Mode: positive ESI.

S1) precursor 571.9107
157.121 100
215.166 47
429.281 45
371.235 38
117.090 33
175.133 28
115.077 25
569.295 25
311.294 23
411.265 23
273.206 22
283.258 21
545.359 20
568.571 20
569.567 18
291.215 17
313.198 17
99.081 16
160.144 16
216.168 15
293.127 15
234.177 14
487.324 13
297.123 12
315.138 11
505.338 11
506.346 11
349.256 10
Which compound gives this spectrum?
By mass alone: 160.144 C7H18N3O+, 99.081 C6H11O+. Retention 10.4 min.

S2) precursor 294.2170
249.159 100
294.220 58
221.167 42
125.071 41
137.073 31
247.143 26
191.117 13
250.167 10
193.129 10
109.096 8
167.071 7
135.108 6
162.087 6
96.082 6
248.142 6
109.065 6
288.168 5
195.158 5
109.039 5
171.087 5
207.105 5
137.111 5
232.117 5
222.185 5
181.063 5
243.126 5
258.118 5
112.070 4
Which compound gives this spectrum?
Precursor loses C2H7N to 249.159. By mass alone: 125.071 C6H9N2O+, 109.065 C7H9O+. Retention 10.5 min.

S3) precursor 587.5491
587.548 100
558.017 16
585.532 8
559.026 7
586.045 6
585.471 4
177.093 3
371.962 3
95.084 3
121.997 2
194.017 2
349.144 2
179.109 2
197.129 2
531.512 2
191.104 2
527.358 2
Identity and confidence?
The ion is C36H72N2NaO2+. Another ion of the same compound would help confirm this. Retention 10.5 min.

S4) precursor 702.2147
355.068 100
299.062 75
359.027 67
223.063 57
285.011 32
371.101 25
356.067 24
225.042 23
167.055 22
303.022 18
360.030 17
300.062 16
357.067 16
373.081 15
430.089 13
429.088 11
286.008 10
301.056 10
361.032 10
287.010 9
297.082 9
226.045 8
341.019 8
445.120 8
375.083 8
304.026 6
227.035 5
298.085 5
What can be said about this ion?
Likely siloxane background ion. (p = 0.95). Retention 10.6 min.

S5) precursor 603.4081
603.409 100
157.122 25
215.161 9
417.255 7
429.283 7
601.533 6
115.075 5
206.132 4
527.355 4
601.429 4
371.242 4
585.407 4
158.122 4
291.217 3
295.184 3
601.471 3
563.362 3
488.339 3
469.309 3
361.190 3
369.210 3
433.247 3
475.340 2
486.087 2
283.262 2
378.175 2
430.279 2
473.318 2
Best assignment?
Tentative composition C30H60NaO10+. A better scan would help confirm this. Retention 10.7 min.

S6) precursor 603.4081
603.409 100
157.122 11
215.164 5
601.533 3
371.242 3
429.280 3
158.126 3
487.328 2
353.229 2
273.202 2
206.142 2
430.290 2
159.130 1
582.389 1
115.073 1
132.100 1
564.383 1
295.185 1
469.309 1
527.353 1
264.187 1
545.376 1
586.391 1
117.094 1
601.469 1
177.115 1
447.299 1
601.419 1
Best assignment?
Tentative composition C30H60NaO10+. A better scan would help confirm this. Retention 10.7 min.

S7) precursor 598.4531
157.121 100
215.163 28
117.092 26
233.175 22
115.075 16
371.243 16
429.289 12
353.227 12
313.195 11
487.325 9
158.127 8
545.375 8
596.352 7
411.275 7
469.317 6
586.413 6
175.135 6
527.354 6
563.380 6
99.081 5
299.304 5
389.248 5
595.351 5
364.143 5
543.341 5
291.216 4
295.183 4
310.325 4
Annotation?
Ion C30H64NO10+, likely [M+NH4]+ of C30H60O10; structure open. Another ion of the same compound would help confirm this. (p = 0.77). Retention 10.7 min.
Annotated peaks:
- 99.081: C6H11O+
- 115.075: C6H11O2+
- 157.121: C9H17O2+
- 233.175: C12H25O4+
- 291.216: C15H31O5+

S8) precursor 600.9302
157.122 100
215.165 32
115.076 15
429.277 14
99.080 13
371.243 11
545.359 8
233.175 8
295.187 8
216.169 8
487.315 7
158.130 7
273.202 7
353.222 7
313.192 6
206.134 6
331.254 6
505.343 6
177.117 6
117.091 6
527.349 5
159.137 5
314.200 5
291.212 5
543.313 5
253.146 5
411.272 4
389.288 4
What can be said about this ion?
By mass alone: 117.091 C6H13O2+, 115.076 C6H11O2+. Retention 10.7 min.

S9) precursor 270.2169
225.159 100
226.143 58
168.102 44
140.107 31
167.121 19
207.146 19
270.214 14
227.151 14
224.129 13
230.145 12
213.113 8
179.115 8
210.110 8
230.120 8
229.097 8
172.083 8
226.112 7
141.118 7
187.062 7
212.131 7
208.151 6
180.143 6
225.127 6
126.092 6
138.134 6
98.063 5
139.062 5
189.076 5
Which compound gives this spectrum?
The ion is C14H28N3O2+. A better scan would help confirm this. (p = 0.91). Retention 10.8 min.
Annotated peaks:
- 126.092: C7H12NO+
- 140.107: C8H14NO+
- 168.102: C9H14NO2+
- 225.159: C12H21N2O2+ loss of C2H7N

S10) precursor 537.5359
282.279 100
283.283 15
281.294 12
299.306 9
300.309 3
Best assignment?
[M+H]+ of C34H68N2O2; a weak lead is N-[2-(hexadecanoylamino)ethyl]hexadecanamide, CCCCCCCCCCCCCCCC(=O)NCCNC(=O)CCCCCCCCCCCCCCC or something close to it. (p = 0.68). Retention 10.8 min.
Annotated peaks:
- 281.294: C18H37N2+
- 282.279: C18H36NO+
- 299.306: C18H39N2O+
Candidates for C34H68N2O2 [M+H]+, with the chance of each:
- 68% N-[2-(hexadecanoylamino)ethyl]hexadecanamide, CCCCCCCCCCCCCCCC(=O)NCCNC(=O)CCCCCCCCCCCCCCC
- 32% not listed

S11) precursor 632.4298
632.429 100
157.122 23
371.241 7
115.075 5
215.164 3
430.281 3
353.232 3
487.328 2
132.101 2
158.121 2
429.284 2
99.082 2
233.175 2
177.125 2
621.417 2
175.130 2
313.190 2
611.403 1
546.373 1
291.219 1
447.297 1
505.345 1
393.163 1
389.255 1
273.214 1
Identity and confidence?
Candidate ion formulas, none certain: C33H63NO8P+ (score 0.18, explains 76%). Retention 11.0 min.

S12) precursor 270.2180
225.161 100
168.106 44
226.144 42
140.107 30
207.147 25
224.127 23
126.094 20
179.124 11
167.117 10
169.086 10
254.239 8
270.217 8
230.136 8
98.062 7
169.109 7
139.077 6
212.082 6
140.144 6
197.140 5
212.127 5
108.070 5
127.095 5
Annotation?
Tentative composition C14H28N3O2+. A better scan would help confirm this. Retention 11.4 min.

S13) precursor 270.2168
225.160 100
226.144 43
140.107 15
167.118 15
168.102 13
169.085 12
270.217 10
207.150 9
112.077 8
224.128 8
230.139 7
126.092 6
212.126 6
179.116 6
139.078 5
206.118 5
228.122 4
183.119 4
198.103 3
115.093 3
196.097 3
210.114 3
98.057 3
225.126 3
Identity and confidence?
Tentative composition C14H28N3O2+. (p = 0.86). Retention 11.9 min.
Annotated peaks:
- 112.077: C6H10NO+
- 126.092: C7H12NO+
- 140.107: C8H14NO+
- 167.118: C9H15N2O+
- 168.102: C9H14NO2+
- 225.160: C12H21N2O2+ loss of C2H7N
- 270.217: C14H28N3O2+ (precursor)

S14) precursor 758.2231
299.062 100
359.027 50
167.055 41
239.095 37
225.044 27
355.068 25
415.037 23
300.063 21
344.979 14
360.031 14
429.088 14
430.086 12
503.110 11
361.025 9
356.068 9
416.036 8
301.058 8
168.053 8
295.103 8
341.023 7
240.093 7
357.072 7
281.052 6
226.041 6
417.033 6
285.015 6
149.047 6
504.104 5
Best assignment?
Likely siloxane background ion. (p = 0.95). Retention 12.0 min.

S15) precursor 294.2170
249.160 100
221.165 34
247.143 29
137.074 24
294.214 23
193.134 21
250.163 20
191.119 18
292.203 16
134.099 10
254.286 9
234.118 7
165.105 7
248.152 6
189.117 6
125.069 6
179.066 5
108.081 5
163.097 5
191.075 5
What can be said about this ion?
Candidate ion formulas, none certain: C16H28N3O2+ (score 0.26, explains 41%). Precursor loses C2H7N to 249.160. By mass alone: 108.081 C7H10N+. Retention 12.0 min.

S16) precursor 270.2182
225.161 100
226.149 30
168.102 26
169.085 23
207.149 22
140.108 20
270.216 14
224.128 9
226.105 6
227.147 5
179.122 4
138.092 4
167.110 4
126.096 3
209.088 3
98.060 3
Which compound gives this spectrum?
Tentative composition C14H28N3O2+. (p = 0.86). Retention 12.4 min.
Annotated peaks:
- 140.108: C8H14NO+
- 168.102: C9H14NO2+
- 207.149: C12H19N2O+ loss of C2H9NO
- 225.161: C12H21N2O2+ loss of C2H7N
- 270.216: C14H28N3O2+ (precursor)

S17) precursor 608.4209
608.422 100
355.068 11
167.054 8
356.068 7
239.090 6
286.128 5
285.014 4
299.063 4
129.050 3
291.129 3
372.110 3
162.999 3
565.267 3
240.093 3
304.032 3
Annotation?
Likely siloxane background ion. A better scan would help confirm this. (p = 0.93). Retention 12.6 min.

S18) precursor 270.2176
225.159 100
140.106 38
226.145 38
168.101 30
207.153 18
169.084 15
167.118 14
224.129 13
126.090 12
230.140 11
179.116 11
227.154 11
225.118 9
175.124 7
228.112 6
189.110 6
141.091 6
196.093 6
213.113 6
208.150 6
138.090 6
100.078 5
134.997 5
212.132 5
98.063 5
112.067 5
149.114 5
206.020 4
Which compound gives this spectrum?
Ion C14H28N3O2+, likely [M+H]+ of C14H27N3O2; structure open. A better scan would help confirm this. (p = 0.80). Retention 13.0 min.
Annotated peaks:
- 126.090: C7H12NO+
- 140.106: C8H14NO+
- 141.091: C8H13O2+
- 167.118: C9H15N2O+
- 175.124: C11H15N2+ loss of C3H13NO2
- 225.159: C12H21N2O2+ loss of C2H7N

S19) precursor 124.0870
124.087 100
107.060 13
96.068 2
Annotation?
Ion C6H10N3+, likely [M+H]+ of C6H9N3; structure open. A better scan would help confirm this. (p = 0.88). Retention 13.1 min.
Annotated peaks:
- 107.060: C6H7N2+ loss of NH3
- 124.087: C6H10N3+ (precursor)
Candidates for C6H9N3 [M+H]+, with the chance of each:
- 31% benzene-1,3,5-triamine, Nc1cc(N)cc(N)c1
- 13% benzene-1,2,4-triamine, Nc1ccc(N)c(N)c1
- 56% not listed

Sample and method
Sample origin: Cutibacterium acnes
MS platform: maXis
Preparation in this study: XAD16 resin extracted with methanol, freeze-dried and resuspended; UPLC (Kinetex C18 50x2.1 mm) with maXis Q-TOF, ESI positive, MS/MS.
Extract: methanol-water (4:1)
Strain: KPA171202
Setting: anaerobic
Method: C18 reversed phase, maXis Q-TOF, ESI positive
Treatment: monoculture
Medium: BHI with XAD16
Material: culture XAD16 extract
Study: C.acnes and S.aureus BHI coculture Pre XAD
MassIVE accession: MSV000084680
